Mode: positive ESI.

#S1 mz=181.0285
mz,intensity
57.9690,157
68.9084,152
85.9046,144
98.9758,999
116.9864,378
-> Reads as inorganic or metal-containing ion. tR 22.4 min. Energy setting: 35.

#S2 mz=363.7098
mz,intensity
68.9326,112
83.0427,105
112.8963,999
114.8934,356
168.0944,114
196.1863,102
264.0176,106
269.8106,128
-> Reads as inorganic or metal-containing ion. tR 21.1 min. Energy setting: 35.

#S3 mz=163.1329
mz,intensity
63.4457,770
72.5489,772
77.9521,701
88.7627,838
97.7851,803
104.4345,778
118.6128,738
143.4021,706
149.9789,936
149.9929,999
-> Ion formula probably C8H19O3+. Much of the strong signal is not assigned to this ion. tR 20.7 min. Energy setting: 35.

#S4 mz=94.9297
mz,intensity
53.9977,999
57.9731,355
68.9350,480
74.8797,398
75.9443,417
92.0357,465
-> Reads as inorganic or metal-containing ion. tR 21.7 min. Energy setting: 35.

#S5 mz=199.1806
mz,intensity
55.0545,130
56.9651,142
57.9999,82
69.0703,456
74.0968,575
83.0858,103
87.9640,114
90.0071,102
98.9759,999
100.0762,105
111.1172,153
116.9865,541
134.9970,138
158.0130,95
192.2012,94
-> Ion formula probably C11H23N2O+. Much of the strong signal is not assigned to this ion. The spectrum may be mixed. tR 17.7 min. Energy setting: 35.

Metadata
Species: Vibrio cholerae
Mass spectrometer: Thermo Fusion Orbitrap
Study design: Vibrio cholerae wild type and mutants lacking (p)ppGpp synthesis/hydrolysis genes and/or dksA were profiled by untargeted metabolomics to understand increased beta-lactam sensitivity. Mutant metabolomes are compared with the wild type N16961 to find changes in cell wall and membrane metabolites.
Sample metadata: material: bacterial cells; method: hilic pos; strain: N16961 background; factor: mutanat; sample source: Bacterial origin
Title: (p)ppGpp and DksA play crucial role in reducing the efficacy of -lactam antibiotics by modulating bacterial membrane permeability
